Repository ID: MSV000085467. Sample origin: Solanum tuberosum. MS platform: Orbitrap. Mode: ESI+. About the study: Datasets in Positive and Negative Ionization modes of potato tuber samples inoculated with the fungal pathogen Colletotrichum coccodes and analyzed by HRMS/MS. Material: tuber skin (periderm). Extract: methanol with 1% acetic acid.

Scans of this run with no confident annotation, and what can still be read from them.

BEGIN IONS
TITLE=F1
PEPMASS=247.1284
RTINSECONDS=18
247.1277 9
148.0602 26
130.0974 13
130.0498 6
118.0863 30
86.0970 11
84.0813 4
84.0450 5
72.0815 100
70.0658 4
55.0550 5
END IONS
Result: Likely Val-Glu, CC(C)C(N)C(=O)NC(CCC(=O)O)C(=O)O or a close isomer (C10H18N2O5, [M+H]+). Confidence 0.72.
Assigned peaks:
  247.1277 precursor
  148.0602 C5H10NO4+ (C5H9NO lost)
  130.0498 C5H8NO3+
  118.0863 C5H12NO2+
  86.0970 C5H12N+
  84.0813 C5H10N+
  84.0450 C4H6NO+
  72.0815 C4H10N+
  70.0658 C4H8N+
  55.0550 C4H7+
Ranked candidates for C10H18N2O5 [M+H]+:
  Val-Glu, CC(C)C(N)C(=O)NC(CCC(=O)O)C(=O)O (72%)
  other (28%)

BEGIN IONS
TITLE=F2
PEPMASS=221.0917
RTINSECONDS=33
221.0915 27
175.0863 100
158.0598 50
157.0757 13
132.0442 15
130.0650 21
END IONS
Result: Tentatively Oxindolylalanine, NC(CC1C(=O)Nc2ccccc21)C(=O)O (C11H12N2O3, [M+H]+). Likely class: Indoles and derivatives. Confidence 0.64.
Assigned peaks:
  221.0915 precursor
  175.0863 C10H11N2O+ (CH2O2 lost)
  158.0598 C10H8NO+ (CH5NO2 lost)
  157.0757 C10H9N2+ (CH2O2 + H2O lost)
  132.0442 C8H6NO+ (C3H7NO2 lost)
  130.0650 C9H8N+ (C2H5NO3 lost)
Ranked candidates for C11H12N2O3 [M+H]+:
  Oxindolylalanine, NC(CC1C(=O)Nc2ccccc21)C(=O)O (64%)
  O=C(O)C1CC2c3ccccc3NOC2N1 (4%)
  2-(3-amino-2-oxo-3,4-dihydro-1H-quinolin-4-yl)acetic acid, NC1C(=O)Nc2ccccc2C1CC(=O)O (4%)
  O=C(O)C1CC2(O)c3ccccc3NC2N1 (3%)
  other (25%)

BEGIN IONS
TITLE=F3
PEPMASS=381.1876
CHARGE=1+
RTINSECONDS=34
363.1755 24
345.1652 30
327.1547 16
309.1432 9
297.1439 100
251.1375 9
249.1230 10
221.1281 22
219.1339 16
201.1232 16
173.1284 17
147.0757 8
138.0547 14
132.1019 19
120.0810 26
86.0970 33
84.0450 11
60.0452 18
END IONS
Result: Likely formula C15H28N2O9 ([M+H]+, ion C15H29N2O9+). Likely class: Carboxylic acids and derivatives. Confidence 0.88.
Assigned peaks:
  363.1755 C15H27N2O8+ (H2O lost)
  345.1652 C15H25N2O7+ (2 H2O lost)
  327.1547 C15H23N2O6+ (3 H2O lost)
  297.1439 C14H21N2O5+ (CH8O4 lost)
  249.1230 C13H17N2O3+
  221.1281 C12H17N2O2+
  219.1339 C9H19N2O4+
  201.1232 C9H17N2O3+
  173.1284 C8H17N2O2+
  147.0757 C5H11N2O3+
  138.0547 C7H8NO2+
  132.1019 C6H14NO2+
  120.0810 C8H10N+
  86.0970 C5H12N+
  84.0450 C4H6NO+
  60.0452 C2H6NO+

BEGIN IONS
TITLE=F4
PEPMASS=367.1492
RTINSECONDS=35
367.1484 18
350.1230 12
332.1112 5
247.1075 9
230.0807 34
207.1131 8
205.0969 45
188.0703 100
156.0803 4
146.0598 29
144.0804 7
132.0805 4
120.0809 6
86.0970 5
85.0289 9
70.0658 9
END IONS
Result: Tentatively 1-beta-D-Glucopyranosyl-L-tryptophan, NC(Cc1cn(C2OC(CO)C(O)C(O)C2O)c2ccccc12)C(=O)O or a related isomer (C17H22N2O7, [M+H]+). Confidence 0.60.
Assigned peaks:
  367.1484 precursor
  350.1230 C17H20NO7+ (NH3 lost)
  247.1075 C13H15N2O3+
  230.0807 C13H12NO3+
  207.1131 C11H15N2O2+
  205.0969 C11H13N2O2+
  188.0703 C11H10NO2+
  156.0803 C11H10N+
  146.0598 C9H8NO+
  144.0804 C10H10N+
  132.0805 C9H10N+
  120.0809 C8H10N+
  86.0970 C5H12N+
  85.0289 C4H5O2+
  70.0658 C4H8N+
Ranked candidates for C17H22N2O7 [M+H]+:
  Tryptophan 2-C-mannoside, NC(Cc1c(C2OC(CO)C(O)C(O)C2O)[nH]c2ccccc12)C(=O)O (29%)
  1-beta-D-Glucopyranosyl-L-tryptophan, NC(Cc1cn(C2OC(CO)C(O)C(O)C2O)c2ccccc12)C(=O)O (9%)
  NC(Cc1c[nH]c2ccccc12)C(=O)OC1C(O)OC(CO)C(O)C1O (4%)
  other (58%)

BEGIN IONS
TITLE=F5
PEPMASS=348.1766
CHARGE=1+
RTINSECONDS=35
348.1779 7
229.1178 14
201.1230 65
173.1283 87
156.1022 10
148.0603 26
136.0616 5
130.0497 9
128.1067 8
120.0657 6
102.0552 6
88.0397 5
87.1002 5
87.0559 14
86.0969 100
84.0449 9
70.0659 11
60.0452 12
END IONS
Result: Likely formula C14H25N3O7 ([M+H]+, ion C14H26N3O7+). Likely class: Polypeptides. Confidence 0.99.
Assigned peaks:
  348.1779 precursor
  229.1178 C10H17N2O4+
  201.1230 C9H17N2O3+
  173.1283 C8H17N2O2+
  156.1022 C8H14NO2+
  148.0603 C5H10NO4+
  130.0497 C5H8NO3+
  128.1067 C7H14NO+
  120.0657 C4H10NO3+
  102.0552 C4H8NO2+
  88.0397 C3H6NO2+
  87.0559 C3H7N2O+
  86.0969 C5H12N+
  84.0449 C4H6NO+
  70.0659 C4H8N+
  60.0452 C2H6NO+
Ranked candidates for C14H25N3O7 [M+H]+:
  Leu-Ser-Glu, CC(C)CC(N)C(=O)NC(CO)C(=O)NC(CCC(=O)O)C(=O)O (17%)
  other (83%)

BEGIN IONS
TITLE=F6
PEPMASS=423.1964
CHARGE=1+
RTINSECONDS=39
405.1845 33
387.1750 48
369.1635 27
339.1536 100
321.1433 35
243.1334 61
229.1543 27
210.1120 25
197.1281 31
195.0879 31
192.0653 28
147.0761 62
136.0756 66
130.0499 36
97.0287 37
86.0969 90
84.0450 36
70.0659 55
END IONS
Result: Likely formula C17H30N2O10 ([M+H]+, ion C17H31N2O10+). This scan alone may not settle the call. Confidence 0.74.
Assigned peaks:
  387.1750 C17H27N2O8+ (2 H2O lost)
  243.1334 C11H19N2O4+
  229.1543 C11H21N2O3+
  210.1120 C11H16NO3+
  197.1281 C10H17N2O2+
  192.0653 C10H10NO3+
  147.0761 C5H11N2O3+
  136.0756 C8H10NO+
  130.0499 C5H8NO3+
  97.0287 C5H5O2+
  86.0969 C5H12N+
  84.0450 C4H6NO+
  70.0659 C4H8N+

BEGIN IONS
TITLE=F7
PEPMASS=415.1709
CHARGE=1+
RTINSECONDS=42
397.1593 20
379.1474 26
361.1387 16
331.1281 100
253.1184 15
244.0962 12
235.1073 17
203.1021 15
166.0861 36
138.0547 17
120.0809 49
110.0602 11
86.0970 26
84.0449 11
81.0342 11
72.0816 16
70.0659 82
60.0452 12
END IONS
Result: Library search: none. Formula: undetermined. Losses from the precursor: 3 H2O to 361.1387, C6H10O5 to 253.1184, C6H12O6 to 235.1073. Fragments with one fitting formula: 138.0547 C7H8NO2+, 120.0809 C8H10N+, 110.0602 C6H8NO+, 86.0970 C5H12N+, 84.0449 C4H6NO+. Commonly read as 120.0809 (phenylalanine immonium), 86.0970 (leucine or isoleucine immonium), though other structures fit.

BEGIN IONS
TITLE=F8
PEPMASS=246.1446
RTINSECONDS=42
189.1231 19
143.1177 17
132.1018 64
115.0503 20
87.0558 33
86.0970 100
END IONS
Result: Tentatively Gly-Gly-Leu, CC(C)CC(NC(=O)CNC(=O)CN)C(=O)O or a related isomer (C10H19N3O4, [M+H]+). Likely class: Carboxylic acids and derivatives. Confidence 0.62.
Assigned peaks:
  189.1231 C8H17N2O3+ (C2H3NO lost)
  143.1177 C7H15N2O+
  132.1018 C6H14NO2+
  115.0503 C4H7N2O2+
  87.0558 C3H7N2O+
  86.0970 C5H12N+
Ranked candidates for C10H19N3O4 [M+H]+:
  Gly-Gly-Leu, CC(C)CC(NC(=O)CNC(=O)CN)C(=O)O (62%)
  Gly-Gly-Ile, CCC(C)C(NC(=O)CNC(=O)CN)C(=O)O (4%)
  other (34%)
